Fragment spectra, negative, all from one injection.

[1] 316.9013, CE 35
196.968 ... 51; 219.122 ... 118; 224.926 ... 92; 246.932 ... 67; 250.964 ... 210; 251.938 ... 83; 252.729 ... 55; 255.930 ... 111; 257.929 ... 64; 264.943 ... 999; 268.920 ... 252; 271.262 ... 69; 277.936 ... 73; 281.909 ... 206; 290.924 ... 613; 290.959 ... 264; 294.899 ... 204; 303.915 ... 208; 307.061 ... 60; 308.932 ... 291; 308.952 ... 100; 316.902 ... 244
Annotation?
Likely inorganic or metal-containing ion. It comes off at 20.9 min.

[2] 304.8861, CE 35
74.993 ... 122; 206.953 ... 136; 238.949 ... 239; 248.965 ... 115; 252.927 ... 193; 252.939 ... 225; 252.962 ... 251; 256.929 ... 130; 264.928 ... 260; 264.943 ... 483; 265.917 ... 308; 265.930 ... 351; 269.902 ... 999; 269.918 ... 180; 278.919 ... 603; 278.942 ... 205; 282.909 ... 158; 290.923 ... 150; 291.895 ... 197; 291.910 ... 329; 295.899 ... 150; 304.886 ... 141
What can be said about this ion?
Likely inorganic or metal-containing ion. It comes off at 21.1 min.

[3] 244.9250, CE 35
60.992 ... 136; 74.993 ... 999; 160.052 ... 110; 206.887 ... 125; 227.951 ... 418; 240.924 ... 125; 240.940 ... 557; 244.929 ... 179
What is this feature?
Likely inorganic or metal-containing ion. It comes off at 21.3 min.

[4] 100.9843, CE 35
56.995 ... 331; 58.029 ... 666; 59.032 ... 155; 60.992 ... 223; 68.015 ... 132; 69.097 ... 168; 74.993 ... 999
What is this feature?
Precursor loses CO2 to 56.995. The spectrum may be mixed. It comes off at 21.4 min.

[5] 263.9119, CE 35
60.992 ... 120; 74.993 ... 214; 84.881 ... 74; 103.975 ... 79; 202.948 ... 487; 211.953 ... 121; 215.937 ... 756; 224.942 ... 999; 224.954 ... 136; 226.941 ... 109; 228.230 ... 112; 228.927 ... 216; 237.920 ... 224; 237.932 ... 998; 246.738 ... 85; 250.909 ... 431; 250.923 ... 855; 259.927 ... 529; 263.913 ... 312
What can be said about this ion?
Likely inorganic or metal-containing ion. It comes off at 21.4 min.

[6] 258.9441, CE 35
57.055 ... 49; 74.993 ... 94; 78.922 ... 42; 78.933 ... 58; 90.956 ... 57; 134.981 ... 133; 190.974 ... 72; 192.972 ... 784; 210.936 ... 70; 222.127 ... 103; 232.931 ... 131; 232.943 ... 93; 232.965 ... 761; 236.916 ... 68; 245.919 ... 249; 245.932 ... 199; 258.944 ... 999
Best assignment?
Likely inorganic or metal-containing ion. It comes off at 21.6 min.

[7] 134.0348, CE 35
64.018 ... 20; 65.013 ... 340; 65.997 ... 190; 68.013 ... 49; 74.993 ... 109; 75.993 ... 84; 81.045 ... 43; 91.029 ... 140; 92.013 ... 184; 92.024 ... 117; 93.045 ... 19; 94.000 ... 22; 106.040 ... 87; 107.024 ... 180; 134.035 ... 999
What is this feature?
Precursor loses HCN to 107.024, C2H2O to 92.024, HNCO to 91.029. The spectrum may be mixed. It comes off at 21.7 min.

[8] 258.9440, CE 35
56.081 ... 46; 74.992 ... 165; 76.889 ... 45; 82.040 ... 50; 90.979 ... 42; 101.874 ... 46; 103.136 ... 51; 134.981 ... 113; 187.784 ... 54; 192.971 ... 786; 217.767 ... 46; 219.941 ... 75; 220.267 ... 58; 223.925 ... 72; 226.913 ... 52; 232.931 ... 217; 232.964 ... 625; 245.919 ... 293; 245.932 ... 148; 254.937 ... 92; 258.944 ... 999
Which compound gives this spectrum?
Likely inorganic or metal-containing ion. It comes off at 22.1 min.

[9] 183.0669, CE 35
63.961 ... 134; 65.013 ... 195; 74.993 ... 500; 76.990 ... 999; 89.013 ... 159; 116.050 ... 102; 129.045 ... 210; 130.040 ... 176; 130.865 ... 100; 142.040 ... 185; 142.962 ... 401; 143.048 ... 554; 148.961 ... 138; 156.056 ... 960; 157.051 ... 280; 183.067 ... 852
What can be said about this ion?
Tentative composition C9H11O4-. Some main peaks are unassigned, so the spectrum may be mixed. It comes off at 22.2 min.

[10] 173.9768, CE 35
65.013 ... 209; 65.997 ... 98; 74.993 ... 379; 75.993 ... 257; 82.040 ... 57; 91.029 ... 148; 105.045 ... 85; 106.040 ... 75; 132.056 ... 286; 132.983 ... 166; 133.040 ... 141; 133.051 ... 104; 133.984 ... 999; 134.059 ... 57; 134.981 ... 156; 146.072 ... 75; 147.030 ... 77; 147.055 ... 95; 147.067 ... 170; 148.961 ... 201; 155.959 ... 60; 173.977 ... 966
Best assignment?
No confident match or formula. The spectrum may be mixed. It comes off at 22.6 min.

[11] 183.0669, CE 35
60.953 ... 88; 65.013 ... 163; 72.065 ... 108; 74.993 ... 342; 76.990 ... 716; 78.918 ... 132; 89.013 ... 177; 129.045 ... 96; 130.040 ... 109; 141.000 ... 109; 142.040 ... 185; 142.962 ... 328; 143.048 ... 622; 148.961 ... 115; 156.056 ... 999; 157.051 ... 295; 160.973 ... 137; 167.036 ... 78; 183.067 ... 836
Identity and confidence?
Tentative composition C9H11O4-. Some main peaks are unassigned, so the spectrum may be mixed. It comes off at 22.7 min.

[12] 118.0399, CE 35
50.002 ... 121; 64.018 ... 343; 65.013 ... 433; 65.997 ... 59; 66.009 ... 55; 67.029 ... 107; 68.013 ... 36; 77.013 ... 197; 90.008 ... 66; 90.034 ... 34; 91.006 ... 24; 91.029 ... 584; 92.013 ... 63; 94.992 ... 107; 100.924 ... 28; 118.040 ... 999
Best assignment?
Precursor loses HCN to 91.029, C2H4 to 90.008. It comes off at 23.5 min.

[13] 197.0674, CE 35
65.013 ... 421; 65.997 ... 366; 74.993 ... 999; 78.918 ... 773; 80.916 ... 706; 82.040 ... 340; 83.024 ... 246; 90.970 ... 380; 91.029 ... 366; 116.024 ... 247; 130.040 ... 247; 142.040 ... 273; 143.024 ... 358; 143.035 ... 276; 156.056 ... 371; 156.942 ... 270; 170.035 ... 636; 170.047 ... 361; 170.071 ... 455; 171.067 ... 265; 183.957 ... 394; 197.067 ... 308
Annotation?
Precursor loses 3 H2O to 143.035. It comes off at 23.7 min.

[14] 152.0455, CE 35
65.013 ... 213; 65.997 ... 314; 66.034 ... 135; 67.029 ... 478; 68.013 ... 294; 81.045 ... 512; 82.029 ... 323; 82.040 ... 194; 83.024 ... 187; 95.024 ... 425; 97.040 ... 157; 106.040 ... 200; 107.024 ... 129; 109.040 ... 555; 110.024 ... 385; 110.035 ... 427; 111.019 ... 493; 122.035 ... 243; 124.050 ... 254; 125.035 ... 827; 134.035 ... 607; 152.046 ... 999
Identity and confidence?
Tentative composition C6H6N3O2-. It comes off at 23.9 min.

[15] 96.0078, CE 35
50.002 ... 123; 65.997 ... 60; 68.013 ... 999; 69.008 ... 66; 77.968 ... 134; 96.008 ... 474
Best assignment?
Precursor loses CO to 68.013, CH2O2 to 50.002. It comes off at 24.0 min.

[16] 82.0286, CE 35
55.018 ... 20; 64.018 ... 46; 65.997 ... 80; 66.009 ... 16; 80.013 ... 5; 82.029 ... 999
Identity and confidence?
Precursor loses H2O to 64.018, HCN to 55.018. It comes off at 24.0 min.

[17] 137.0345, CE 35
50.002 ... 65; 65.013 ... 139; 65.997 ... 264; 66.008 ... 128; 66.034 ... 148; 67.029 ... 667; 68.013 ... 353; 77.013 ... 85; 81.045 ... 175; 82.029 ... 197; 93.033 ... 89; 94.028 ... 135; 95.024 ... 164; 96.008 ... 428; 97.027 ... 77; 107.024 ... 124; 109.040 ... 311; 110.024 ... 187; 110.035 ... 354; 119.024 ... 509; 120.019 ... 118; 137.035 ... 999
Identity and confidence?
Possibly a dimer of the ion at 68.013. Precursor loses H2O to 119.024, HCN to 110.024, CO to 109.040, C2H2O to 95.024. It comes off at 24.1 min.

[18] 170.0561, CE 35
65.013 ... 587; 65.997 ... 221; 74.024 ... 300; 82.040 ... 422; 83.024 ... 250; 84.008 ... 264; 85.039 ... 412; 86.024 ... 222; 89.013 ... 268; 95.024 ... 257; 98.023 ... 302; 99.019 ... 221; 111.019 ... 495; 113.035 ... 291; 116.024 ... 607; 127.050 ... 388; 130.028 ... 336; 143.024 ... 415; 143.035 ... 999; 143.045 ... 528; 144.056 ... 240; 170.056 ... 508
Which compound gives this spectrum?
Precursor loses HCN to 143.045, HNCO to 127.050, 3 H2O to 116.024, C2H5NO2 to 95.024. It comes off at 24.1 min.

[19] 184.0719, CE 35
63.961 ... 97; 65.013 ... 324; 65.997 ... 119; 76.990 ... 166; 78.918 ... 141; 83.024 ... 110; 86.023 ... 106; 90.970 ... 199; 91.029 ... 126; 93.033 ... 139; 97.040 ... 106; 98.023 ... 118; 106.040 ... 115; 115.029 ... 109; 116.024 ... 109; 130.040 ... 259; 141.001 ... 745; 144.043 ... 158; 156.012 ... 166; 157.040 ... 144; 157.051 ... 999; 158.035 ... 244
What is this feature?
Unassigned. The spectrum may be mixed. It comes off at 24.1 min.

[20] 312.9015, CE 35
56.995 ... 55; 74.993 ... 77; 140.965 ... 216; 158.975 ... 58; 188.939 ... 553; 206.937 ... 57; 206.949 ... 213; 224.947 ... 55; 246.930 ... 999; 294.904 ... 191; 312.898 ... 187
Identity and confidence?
Likely inorganic or metal-containing ion. It comes off at 24.2 min.

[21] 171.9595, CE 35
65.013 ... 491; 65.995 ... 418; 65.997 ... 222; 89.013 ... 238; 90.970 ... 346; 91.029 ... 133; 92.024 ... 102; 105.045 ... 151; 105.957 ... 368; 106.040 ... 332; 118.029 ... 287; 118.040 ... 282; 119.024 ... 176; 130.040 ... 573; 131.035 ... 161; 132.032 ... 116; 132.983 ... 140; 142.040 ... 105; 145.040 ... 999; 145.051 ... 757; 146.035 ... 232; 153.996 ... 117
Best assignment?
No annotation. It comes off at 24.3 min.

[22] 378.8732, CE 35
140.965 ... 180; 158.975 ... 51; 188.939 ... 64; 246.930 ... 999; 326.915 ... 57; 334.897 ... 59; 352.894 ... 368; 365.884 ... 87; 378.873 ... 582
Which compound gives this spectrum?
Likely inorganic or metal-containing ion. It comes off at 24.3 min.

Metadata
Acquired on: Q Exactive
Sample: run type: blank; method: HILIC negative mode DDA
Dataset: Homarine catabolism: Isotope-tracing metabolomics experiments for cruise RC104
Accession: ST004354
